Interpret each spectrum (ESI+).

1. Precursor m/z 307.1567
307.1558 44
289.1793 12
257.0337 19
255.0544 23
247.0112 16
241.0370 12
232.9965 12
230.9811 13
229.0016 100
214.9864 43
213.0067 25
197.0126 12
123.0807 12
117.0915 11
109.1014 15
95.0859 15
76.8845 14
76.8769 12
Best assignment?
Low-mass fragments fit 117.0915 C6H13O2+, 109.1014 C8H13+, 95.0859 C7H11+. Retention 7.4 min.

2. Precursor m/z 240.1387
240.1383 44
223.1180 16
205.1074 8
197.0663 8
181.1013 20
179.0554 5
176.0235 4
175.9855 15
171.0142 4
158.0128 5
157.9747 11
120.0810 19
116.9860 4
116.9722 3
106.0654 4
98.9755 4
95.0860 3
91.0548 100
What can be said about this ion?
Formula candidates: C16H18NO+ 0.64. The first would be C16H17NO as [M+H]+. Assuming C16H18NO+: fragments: 181.1013 C14H13+, 120.0810 C8H10N+, 106.0654 C7H8N+, 91.0548 C7H7+. Retention 7.4 min.

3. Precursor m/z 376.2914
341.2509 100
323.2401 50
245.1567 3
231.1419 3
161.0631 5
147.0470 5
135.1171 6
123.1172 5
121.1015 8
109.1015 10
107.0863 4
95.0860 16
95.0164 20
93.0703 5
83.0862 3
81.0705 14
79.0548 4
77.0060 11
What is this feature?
Low-mass fragments fit 135.1171 C10H15+, 121.1015 C9H13+, 109.1015 C8H13+, 95.0860 C7H11+, 81.0705 C6H9+. Retention 7.4 min.

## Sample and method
MS platform: Q Exactive
Study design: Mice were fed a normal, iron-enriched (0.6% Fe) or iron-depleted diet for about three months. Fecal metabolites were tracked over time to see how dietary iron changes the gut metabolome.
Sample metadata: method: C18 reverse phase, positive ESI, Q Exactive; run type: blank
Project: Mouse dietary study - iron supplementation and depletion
